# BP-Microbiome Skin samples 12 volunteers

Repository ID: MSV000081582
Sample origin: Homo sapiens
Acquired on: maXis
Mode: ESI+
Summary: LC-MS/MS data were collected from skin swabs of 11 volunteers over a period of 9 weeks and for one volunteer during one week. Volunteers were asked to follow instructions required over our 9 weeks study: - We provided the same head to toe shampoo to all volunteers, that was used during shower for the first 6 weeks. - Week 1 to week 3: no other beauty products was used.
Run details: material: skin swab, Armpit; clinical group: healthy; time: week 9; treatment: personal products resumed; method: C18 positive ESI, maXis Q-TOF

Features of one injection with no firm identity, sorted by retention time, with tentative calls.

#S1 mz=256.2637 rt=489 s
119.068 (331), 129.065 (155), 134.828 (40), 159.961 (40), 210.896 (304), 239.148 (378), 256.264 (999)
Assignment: Tentative composition C16H34NO+.

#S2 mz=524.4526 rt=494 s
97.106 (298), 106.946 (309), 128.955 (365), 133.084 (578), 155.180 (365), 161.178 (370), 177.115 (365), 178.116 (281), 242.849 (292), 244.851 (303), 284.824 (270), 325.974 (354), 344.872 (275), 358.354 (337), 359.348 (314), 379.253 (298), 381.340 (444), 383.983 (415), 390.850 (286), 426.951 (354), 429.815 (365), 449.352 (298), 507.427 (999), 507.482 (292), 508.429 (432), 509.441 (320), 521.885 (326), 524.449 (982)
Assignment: The ion is C28H62NO7+. This scan alone may not settle the call. Some main peaks are unassigned, so the spectrum may be mixed.

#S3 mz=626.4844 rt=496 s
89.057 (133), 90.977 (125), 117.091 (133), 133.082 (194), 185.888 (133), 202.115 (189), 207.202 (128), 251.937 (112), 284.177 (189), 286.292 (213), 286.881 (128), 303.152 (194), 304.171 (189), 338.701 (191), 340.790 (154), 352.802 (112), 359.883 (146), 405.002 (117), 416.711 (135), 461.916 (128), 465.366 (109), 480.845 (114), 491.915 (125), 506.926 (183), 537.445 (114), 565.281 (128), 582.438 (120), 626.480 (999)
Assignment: Tentative composition C32H68NO10+. The call may need more than this one scan. Some main peaks are unassigned, so the spectrum may be mixed.

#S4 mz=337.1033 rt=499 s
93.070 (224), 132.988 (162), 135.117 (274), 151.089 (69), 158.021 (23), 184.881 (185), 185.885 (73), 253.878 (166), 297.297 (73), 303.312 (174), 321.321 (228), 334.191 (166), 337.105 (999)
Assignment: Fragments with one fitting formula: 135.117 C10H15+, 93.070 C7H9+.

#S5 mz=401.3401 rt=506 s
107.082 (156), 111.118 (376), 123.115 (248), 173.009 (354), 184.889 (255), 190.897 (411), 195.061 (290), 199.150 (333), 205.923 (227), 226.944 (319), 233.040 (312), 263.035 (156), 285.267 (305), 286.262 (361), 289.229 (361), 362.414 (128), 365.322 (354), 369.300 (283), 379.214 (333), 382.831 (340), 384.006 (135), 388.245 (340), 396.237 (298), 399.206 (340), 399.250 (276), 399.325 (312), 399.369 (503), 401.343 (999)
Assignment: Tentative composition C27H45O2+. This scan alone may not settle the call. Some main peaks are unassigned, so the spectrum may be mixed.

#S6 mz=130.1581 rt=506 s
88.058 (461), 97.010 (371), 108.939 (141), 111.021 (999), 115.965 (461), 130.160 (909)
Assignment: Tentative composition C8H20N+. This scan alone may not settle the call. Some main peaks are unassigned, so the spectrum may be mixed.

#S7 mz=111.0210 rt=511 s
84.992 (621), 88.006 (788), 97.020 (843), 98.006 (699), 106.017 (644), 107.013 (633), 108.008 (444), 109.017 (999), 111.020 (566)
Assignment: Tentative composition C2H8O3P+. This scan alone may not settle the call. Some main peaks are unassigned, so the spectrum may be mixed.

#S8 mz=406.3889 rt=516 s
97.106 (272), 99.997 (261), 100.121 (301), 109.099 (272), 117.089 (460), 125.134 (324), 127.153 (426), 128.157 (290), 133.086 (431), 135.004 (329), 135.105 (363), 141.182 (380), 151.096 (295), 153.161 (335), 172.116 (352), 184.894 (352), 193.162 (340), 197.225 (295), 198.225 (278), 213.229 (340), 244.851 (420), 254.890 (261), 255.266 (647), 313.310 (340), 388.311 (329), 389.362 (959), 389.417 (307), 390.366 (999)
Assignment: The ion is C23H52NO4+. This scan alone may not settle the call. Some main peaks are unassigned, so the spectrum may be mixed.

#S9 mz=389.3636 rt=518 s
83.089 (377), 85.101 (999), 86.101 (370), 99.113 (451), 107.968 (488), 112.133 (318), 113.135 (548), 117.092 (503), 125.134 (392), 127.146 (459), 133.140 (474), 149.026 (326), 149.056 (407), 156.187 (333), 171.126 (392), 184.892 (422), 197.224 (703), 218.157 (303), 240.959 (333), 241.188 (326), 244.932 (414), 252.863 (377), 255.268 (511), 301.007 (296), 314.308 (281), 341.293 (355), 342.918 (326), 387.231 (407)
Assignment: Tentative composition C23H49O4+. This ion alone may not settle the call. Some main peaks are unassigned, so the spectrum may be mixed.

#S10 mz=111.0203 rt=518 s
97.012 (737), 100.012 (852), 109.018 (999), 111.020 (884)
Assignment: Tentative composition C2H8O3P+. This scan alone may not settle the call. Some main peaks are unassigned, so the spectrum may be mixed.

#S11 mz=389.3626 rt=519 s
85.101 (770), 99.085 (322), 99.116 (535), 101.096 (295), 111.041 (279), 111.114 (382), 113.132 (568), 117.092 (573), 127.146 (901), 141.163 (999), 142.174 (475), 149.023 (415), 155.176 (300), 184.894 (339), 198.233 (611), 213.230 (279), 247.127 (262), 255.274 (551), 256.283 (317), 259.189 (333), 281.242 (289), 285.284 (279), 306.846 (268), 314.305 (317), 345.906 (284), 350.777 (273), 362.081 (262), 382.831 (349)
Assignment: Tentative composition C23H49O4+. This ion alone may not settle the call. Some main peaks are unassigned, so the spectrum may be mixed.

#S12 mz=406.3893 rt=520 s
83.089 (145), 85.101 (204, C6H13+), 97.099 (165), 99.116 (272, C7H15+), 111.114 (123), 113.132 (432, C8H17+), 114.137 (123), 117.091 (350, C6H13O2+), 118.096 (112), 125.134 (112), 127.149 (691, C9H19+), 128.150 (119), 133.087 (129), 141.165 (138, C10H21+), 155.180 (454, C11H23+), 175.146 (114, C13H19+), 193.141 (100, C9H21O4+), 197.226 (509, C14H29+), 198.231 (279), 255.270 (706), 256.275 (337), 313.309 (633, C20H41O2+ (C3H11NO2 lost)), 314.319 (135), 377.165 (124), 389.361 (999, C23H49O4+ (NH3 lost)), 389.436 (102), 390.366 (567), 391.368 (214)
Assignment: C23H52NO4+; most likely C23H48O4 as [M+NH4]+. No structure assigned.
Ranked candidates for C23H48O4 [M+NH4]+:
CCCCCCCCCCCCCCOCC(C)OCC(C)OCC(C)O, p=0.34
2-[2-(2-tetradecoxypropoxy)propoxy]propan-1-ol, CCCCCCCCCCCCCCOC(C)COC(C)COC(C)CO, p=0.06
not listed, p=0.60

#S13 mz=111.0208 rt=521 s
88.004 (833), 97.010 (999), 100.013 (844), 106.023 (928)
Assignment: Tentative composition C2H8O3P+. This scan alone may not settle the call. Some main peaks are unassigned, so the spectrum may be mixed.

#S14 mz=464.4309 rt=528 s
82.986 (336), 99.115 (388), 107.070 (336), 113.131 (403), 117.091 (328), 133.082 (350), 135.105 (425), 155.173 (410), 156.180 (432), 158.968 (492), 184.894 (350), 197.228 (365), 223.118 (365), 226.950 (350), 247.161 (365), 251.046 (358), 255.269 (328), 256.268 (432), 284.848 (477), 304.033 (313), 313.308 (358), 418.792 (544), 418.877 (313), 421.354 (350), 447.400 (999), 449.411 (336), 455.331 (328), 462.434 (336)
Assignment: Tentative composition C26H58NO5+. This scan alone may not settle the call. Some main peaks are unassigned, so the spectrum may be mixed.

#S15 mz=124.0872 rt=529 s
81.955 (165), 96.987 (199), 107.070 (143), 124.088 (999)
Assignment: The ion is C6H10N3+. This scan alone may not settle the call.

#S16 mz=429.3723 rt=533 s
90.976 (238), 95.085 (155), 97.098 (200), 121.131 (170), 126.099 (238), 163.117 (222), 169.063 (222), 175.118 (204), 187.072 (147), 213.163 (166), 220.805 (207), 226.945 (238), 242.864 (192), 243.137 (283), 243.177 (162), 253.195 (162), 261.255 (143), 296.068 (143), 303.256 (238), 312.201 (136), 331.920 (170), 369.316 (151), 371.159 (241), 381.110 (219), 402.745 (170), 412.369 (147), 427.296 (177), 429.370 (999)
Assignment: Tentative composition C29H49O2+. This scan alone may not settle the call. Some main peaks are unassigned, so the spectrum may be mixed.

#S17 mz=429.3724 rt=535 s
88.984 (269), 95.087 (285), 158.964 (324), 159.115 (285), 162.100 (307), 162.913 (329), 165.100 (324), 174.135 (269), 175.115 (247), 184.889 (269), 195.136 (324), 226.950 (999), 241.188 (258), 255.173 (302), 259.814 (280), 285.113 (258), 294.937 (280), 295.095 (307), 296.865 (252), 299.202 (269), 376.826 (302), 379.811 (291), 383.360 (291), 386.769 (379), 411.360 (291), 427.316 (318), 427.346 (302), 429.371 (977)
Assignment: Tentative composition C29H49O2+. This scan alone may not settle the call. Some main peaks are unassigned, so the spectrum may be mixed.

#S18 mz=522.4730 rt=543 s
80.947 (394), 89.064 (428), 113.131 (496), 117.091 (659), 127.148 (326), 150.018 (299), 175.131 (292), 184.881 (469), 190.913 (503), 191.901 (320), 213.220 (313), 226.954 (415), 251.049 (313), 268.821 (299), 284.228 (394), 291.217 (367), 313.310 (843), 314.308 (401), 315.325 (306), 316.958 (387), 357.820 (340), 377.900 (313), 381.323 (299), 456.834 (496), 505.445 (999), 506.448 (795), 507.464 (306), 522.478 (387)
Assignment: Neutral losses: NH3 to 505.445. Fragments with one fitting formula: 127.148 C9H19+, 113.131 C8H17+.

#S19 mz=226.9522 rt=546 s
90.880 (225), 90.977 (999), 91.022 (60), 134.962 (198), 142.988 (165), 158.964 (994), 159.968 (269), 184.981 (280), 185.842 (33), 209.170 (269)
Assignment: Likely inorganic or metal-containing ion.
